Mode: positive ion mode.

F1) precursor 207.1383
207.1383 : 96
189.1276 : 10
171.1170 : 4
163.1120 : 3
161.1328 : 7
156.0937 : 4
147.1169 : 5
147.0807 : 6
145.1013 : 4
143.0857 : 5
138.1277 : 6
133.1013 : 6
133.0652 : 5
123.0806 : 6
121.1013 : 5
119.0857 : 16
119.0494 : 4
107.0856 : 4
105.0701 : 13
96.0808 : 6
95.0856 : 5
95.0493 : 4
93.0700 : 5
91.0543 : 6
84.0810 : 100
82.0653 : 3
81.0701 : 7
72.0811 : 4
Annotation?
Low-mass fragments fit 161.1328 C12H17+, 147.1169 C11H15+, 138.1277 C9H16N+, 133.1013 C10H13+, 123.0806 C8H11O+, 119.0857 C9H11+, 105.0701 C8H9+, 95.0856 C7H11+, 93.0700 C7H9+, 91.0543 C7H7+, 84.0810 C5H10N+, 81.0701 C6H9+. Possible markers: 84.0810 (lysine or pipecolate immonium). Retention time: 457 s.

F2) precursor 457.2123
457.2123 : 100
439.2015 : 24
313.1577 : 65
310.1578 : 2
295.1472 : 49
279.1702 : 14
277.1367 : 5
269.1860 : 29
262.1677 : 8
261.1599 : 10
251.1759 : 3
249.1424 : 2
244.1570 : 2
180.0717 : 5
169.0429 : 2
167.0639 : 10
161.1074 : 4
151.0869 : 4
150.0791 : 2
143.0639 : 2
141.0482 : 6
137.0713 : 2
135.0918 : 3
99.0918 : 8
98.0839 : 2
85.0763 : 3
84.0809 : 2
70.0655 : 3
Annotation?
Candidate ion formulas, none certain: C20H33N4O6S+ (score 0.57, explains 100%). Top candidate: [M+H]+ of C20H32N4O6S. Assuming C20H33N4O6S+: main product ions: 439.2015 C20H31N4O5S+, 313.1577 C15H25N2O3S+, 295.1472 C15H23N2O2S+, 279.1702 C15H23N2O3+, 277.1367 C15H21N2OS+, 269.1860 C14H25N2O3+, 261.1599 C15H21N2O2+, 251.1759 C14H23N2O2+, 167.0639 C8H11N2S+, 161.1074 C10H13N2+, 151.0869 C8H11N2O+, 141.0482 C6H9N2S+, 99.0918 C5H11N2+, 85.0763 C4H9N2+, 70.0655 C4H8N+. Losses from the precursor: H2O to 439.2015. Retention time: 460 s.

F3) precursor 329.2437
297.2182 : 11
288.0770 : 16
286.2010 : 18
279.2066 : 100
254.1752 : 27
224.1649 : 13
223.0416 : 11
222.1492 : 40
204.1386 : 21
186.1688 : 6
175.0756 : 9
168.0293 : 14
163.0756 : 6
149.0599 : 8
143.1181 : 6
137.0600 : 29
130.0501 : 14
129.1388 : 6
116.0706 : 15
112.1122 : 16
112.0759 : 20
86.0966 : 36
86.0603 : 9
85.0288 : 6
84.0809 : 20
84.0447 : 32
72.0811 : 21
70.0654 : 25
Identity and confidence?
Candidate ion formulas, none certain: C17H33N2O4+ (score 0.41, explains 81%). Losses from the precursor: CH4O to 297.2182. Low-mass fragments fit 143.1181 C7H15N2O+, 130.0501 C5H8NO3+, 129.1388 C7H17N2+, 116.0706 C5H10NO2+, 112.1122 C7H14N+, 112.0759 C6H10NO+, 86.0966 C5H12N+, 86.0603 C4H8NO+, 85.0288 C4H5O2+, 84.0809 C5H10N+, 84.0447 C4H6NO+, 72.0811 C4H10N+, 70.0654 C4H8N+. Possible markers: 86.0966 (leucine or isoleucine immonium), 84.0809 (lysine or pipecolate immonium), 84.0447 (glutamate or glutamine fragment). Retention time: 459 s.

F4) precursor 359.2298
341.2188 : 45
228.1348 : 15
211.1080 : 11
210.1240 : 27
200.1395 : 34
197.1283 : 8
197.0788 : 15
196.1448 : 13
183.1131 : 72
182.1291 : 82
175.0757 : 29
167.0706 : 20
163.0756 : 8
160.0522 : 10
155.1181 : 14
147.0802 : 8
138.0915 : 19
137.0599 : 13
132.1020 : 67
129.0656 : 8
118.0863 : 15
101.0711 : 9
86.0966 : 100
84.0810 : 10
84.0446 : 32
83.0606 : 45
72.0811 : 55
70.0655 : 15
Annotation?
[M+H]+ of C16H30N4O5; a weak lead is Gln-Val-Leu, CC(C)CC(NC(=O)C(NC(=O)C(N)CCC(N)=O)C(C)C)C(=O)O or something close to it. (p = 0.51). Retention time: 461 s.
Structure candidates for C16H30N4O5 [M+H]+, most likely first: Gln-Val-Leu, CC(C)CC(NC(=O)C(NC(=O)C(N)CCC(N)=O)C(C)C)C(=O)O, p=0.33; Gln-Val-Ile, CCC(C)C(NC(=O)C(NC(=O)C(N)CCC(N)=O)C(C)C)C(=O)O, p=0.12; not listed, p=0.55
Fragment ions: 70.0655 = C4H8N+; 72.0811 = C4H10N+; 83.0606 = C4H7N2+; 84.0446 = C4H6NO+; 84.0810 = C5H10N+; 86.0966 = C5H12N+; 101.0711 = C4H9N2O+; 118.0863 = C5H12NO2+; 129.0656 = C5H9N2O2+; 132.1020 = C6H14NO2+; 137.0599 = C8H9O2+; 138.0915 = C8H12NO+; 147.0802 = C10H11O+; 155.1181 = C8H15N2O+; 163.0756 = C10H11O2+ (loss of C6H20N4O3); 167.0706 = C9H11O3+ (loss of C7H20N4O2); 175.0757 = C11H11O2+ (loss of C5H20N4O3); 182.1291 = C9H16N3O+ (loss of C7H15NO4); 183.1131 = C9H15N2O2+ (loss of C7H16N2O3); 196.1448 = C10H18N3O+ (loss of C6H13NO4); 197.0788 = C8H11N3O3+•; 197.1283 = C10H17N2O2+ (loss of C6H14N2O3); 200.1395 = C9H18N3O2+ (loss of C7H13NO3); 210.1240 = C10H16N3O2+ (loss of C6H15NO3); 211.1080 = C10H15N2O3+ (loss of C6H16N2O2); 228.1348 = C10H18N3O3+ (loss of C6H13NO2); 341.2188 = C16H29N4O4+ (loss of H2O)

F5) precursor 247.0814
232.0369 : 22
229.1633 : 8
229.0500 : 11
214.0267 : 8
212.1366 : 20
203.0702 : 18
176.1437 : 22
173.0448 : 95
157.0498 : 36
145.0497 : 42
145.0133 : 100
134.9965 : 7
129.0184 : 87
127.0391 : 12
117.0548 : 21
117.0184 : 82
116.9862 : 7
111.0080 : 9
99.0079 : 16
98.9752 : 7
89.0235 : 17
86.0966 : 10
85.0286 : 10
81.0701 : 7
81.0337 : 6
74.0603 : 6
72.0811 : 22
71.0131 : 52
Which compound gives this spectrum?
Low-mass fragments fit 157.0498 C7H9O4+, 127.0391 C6H7O3+, 117.0548 C5H9O3+, 111.0080 C5H3O3+, 99.0079 C4H3O3+, 89.0235 C3H5O3+, 85.0286 C4H5O2+, 81.0701 C6H9+, 81.0337 C5H5O+, 74.0603 C3H8NO+, 72.0811 C4H10N+, 71.0131 C3H3O2+. Retention time: 466 s.

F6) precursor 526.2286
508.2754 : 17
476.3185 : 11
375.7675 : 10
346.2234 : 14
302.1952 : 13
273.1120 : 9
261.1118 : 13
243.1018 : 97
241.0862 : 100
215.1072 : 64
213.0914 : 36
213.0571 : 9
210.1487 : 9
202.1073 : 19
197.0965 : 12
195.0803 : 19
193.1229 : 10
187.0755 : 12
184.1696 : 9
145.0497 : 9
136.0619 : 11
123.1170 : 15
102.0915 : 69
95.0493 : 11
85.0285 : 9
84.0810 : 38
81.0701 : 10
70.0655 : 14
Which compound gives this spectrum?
Tentative composition C25H36NO11+. (p = 0.83). Retention time: 455 s.
Fragment ions: 81.0701 = C6H9+; 85.0285 = C4H5O2+; 95.0493 = C6H7O+; 123.1170 = C9H15+; 145.0497 = C6H9O4+; 184.1696 = C11H22NO+; 187.0755 = C12H11O2+; 193.1229 = C12H17O2+; 195.0803 = C14H11O+; 197.0965 = C14H13O+; 202.1073 = C9H16NO4+; 210.1487 = C12H20NO2+; 213.0914 = C14H13O2+; 215.1072 = C14H15O2+; 241.0862 = C15H13O3+; 243.1018 = C15H15O3+; 261.1118 = C15H17O4+; 273.1120 = C16H17O4+; 346.2234 = C17H32NO6+ (loss of C8H4O5)

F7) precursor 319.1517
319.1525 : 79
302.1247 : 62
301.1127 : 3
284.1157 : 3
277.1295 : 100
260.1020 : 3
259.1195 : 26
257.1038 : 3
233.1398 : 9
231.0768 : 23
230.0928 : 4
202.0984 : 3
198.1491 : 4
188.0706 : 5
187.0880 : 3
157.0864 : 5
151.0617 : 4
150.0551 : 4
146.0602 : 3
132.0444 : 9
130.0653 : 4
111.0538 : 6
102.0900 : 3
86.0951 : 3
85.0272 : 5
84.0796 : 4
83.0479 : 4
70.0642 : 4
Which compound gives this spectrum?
Candidate ion formulas, none certain: C14H27N2O2S2+ (score 0.18, explains 59%). Losses from the precursor: NH3 to 302.1247. Low-mass fragments fit 157.0864 C8H13O3+. Retention time: 461 s.

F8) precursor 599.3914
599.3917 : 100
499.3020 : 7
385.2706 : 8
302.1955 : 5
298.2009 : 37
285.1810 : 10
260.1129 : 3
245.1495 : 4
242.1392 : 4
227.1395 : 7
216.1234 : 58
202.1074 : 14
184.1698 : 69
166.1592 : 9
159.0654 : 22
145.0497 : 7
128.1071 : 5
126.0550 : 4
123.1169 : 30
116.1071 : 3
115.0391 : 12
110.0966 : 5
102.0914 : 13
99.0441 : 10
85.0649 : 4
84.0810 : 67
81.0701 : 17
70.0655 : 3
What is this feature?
Tentative composition C31H55N2O9+. (p = 0.67). Retention time: 463 s.
Fragment ions: 81.0701 = C6H9+; 84.0810 = C5H10N+; 85.0649 = C5H9O+; 99.0441 = C5H7O2+; 102.0914 = C5H12NO+; 110.0966 = C7H12N+; 115.0391 = C5H7O3+; 116.1071 = C6H14NO+; 123.1169 = C9H15+; 126.0550 = C6H8NO2+; 128.1071 = C7H14NO+; 145.0497 = C6H9O4+; 159.0654 = C7H11O4+; 166.1592 = C11H20N+; 184.1698 = C11H22NO+; 202.1074 = C9H16NO4+; 216.1234 = C10H18NO4+; 227.1395 = C11H19N2O3+; 242.1392 = C12H20NO4+; 245.1495 = C11H21N2O4+; 285.1810 = C14H25N2O4+; 298.2009 = C16H28NO4+; 302.1955 = C15H28NO5+; 385.2706 = C20H37N2O5+; 499.3020 = C25H43N2O8+ (loss of C6H12O); 599.3917 = precursor

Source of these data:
Species named by the depositors: Solanum lycopersicum
Acquired on: Q Exactive
Study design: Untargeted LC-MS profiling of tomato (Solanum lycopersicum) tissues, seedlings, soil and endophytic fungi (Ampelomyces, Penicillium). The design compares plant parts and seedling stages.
Material: soil
Extract: methanol-water (1:1)
Method: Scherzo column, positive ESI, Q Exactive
Dataset: Tomato Endophyte Positive Mode
MassIVE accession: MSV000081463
